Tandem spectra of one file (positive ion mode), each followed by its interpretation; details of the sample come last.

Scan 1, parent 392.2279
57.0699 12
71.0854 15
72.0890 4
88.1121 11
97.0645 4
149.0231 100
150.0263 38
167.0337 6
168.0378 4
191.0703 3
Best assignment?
Best ion formula, uncertain: C18H34NO8+. This ion alone may not settle the call. The spectrum may be mixed. It comes off at 1106 s. CE 30.
Annotated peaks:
  m/z 57.0699 C4H9+
  m/z 71.0854 C5H11+
  m/z 88.1121 C5H14N+
  m/z 97.0645 C6H9O+
  m/z 149.0231 C8H5O3+
  m/z 167.0337 C8H7O4+

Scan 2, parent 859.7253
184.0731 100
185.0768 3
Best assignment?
Likely the lipid SM 44:1;O3 (C49H99N2O7P, [M+H]+). It comes off at 1104 s. CE 30.
Annotated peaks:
  m/z 184.0731 C5H15NO4P+

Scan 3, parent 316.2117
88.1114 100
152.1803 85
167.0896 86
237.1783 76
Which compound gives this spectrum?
Best ion formula, uncertain: C16H30NO5+. This scan alone may not settle the call. Much of the strong signal is not assigned to this ion. It comes off at 1105 s. CE 30.

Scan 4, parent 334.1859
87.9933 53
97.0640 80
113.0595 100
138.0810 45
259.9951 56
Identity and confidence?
Best ion formula, uncertain: C15H28NO7+. This scan alone may not settle the call. The spectrum may be mixed. It comes off at 1106 s. CE 30.
Annotated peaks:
  m/z 97.0640 C6H9O+
  m/z 113.0595 C6H9O2+

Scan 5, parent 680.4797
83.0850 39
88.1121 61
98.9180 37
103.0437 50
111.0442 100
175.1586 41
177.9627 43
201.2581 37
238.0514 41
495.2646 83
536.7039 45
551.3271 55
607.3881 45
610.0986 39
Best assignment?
Best ion formula, uncertain: C42H67NO4P+. This scan alone may not settle the call. It comes off at 1106 s. CE 30.

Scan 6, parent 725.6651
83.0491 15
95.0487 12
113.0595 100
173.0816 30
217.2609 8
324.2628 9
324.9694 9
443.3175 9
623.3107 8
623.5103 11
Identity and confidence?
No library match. Ranked ion formulas (unconfirmed): C45H89O6+ (score 0.73, explains 43%). The first would be C45H88O6 as [M+H]+. Assuming C45H89O6+: fragments: 113.0595 C6H9O2+, 95.0487 C6H7O+, 83.0491 C5H7O+. It comes off at 1104 s. CE 30.

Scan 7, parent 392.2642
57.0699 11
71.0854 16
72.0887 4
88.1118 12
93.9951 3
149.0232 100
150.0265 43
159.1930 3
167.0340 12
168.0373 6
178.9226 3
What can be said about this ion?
Best ion formula, uncertain: C19H38NO7+. This ion alone may not settle the call. The spectrum may be mixed. It comes off at 1104 s. CE 30.
Annotated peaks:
  m/z 57.0699 C4H9+
  m/z 71.0854 C5H11+
  m/z 88.1118 C5H14N+
  m/z 149.0232 C8H5O3+
  m/z 167.0340 C8H7O4+

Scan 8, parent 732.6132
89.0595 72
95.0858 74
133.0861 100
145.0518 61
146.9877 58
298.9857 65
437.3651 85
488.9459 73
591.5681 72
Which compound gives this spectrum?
Best ion formula, uncertain: C45H82NO6+. This scan alone may not settle the call. It comes off at 1106 s. CE 30.

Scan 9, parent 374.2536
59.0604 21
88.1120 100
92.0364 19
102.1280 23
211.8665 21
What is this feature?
Best ion formula, uncertain: C19H36NO6+. This scan alone may not settle the call. The spectrum may be mixed. It comes off at 1105 s. CE 30.
Annotated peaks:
  m/z 88.1120 C5H14N+
  m/z 102.1280 C6H16N+

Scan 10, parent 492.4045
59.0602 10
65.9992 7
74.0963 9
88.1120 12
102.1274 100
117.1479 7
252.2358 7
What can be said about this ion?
Best ion formula, uncertain: C30H54NO4+. It comes off at 1106 s. CE 30.

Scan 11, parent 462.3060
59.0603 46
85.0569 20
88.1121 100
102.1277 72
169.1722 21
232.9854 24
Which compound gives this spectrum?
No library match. No formula scored well. Small ions: 102.1277 C6H16N+, 88.1121 C5H14N+, 59.0603 C2H7N2+. It comes off at 1104 s. CE 30.

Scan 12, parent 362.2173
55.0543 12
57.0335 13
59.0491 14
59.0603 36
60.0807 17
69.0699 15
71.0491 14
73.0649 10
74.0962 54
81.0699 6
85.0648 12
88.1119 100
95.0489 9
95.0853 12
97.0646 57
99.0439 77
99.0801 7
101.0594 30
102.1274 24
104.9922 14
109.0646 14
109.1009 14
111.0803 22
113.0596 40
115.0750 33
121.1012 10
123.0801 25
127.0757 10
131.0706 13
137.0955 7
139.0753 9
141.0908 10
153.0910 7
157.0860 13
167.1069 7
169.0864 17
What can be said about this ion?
Best ion formula, uncertain: C17H32NO7+. It comes off at 1105 s. CE 30.
Annotated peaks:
  m/z 55.0543 C4H7+
  m/z 57.0335 C3H5O+
  m/z 59.0491 C3H7O+
  m/z 69.0699 C5H9+
  m/z 71.0491 C4H7O+
  m/z 73.0649 C4H9O+
  m/z 81.0699 C6H9+
  m/z 85.0648 C5H9O+
  m/z 95.0489 C6H7O+
  m/z 95.0853 C7H11+
  m/z 97.0646 C6H9O+
  m/z 99.0439 C5H7O2+
  m/z 99.0801 C6H11O+
  m/z 101.0594 C5H9O2+
  m/z 109.0646 C7H9O+
  m/z 109.1009 C8H13+
  m/z 111.0803 C7H11O+
  m/z 113.0596 C6H9O2+
  m/z 115.0750 C6H11O2+
  m/z 121.1012 C9H13+
  m/z 123.0801 C8H11O+
  m/z 127.0757 C7H11O2+
  m/z 131.0706 C6H11O3+
  m/z 137.0955 C9H13O+
  m/z 139.0753 C8H11O2+
  m/z 141.0908 C8H13O2+
  m/z 153.0910 C9H13O2+
  m/z 157.0860 C8H13O3+
  m/z 167.1069 C10H15O2+
  m/z 169.0864 C9H13O3+

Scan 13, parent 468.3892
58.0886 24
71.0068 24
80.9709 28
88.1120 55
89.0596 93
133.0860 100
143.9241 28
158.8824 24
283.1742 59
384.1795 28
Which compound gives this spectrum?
Best ion formula, uncertain: C24H54NO7+. It comes off at 1105 s. CE 30.
Annotated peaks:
  m/z 283.1742 C12H27O7+

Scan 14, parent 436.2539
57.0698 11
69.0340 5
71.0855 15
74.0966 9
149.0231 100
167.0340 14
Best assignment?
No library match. No formula scored well. Small ions: 74.0966 C4H12N+, 71.0855 C5H11+, 57.0698 C4H9+. The spectrum may be mixed. It comes off at 1106 s. CE 30.

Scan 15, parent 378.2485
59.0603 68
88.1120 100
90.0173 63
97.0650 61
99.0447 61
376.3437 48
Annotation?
Best ion formula, uncertain: C18H36NO7+. This scan alone may not settle the call. The spectrum may be mixed. It comes off at 1105 s. CE 30.
Annotated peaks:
  m/z 88.1120 C5H14N+
  m/z 97.0650 C6H9O+
  m/z 99.0447 C5H7O2+

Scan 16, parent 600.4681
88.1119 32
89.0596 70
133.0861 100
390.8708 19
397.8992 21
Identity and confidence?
Best ion formula, uncertain: C30H66NO10+. It comes off at 1106 s. CE 30.
Annotated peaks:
  m/z 89.0596 C4H9O2+
  m/z 133.0861 C6H13O3+

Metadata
Organism: Caenorhabditis elegans
Acquired on: Thermo Orbitrap ID-X Tribrid
Study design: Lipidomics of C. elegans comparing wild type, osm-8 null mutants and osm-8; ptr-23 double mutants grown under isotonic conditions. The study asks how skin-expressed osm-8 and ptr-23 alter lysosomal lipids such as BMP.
Run details: time: day 1 adult; material: whole worms (day 1 adults); genotype: osm-8(dr170) ptr-23(dr180) double mutant; method: positive mode lipidomics, C18; medium: NGM plates with OP50, 51 mM NaCl
Dataset: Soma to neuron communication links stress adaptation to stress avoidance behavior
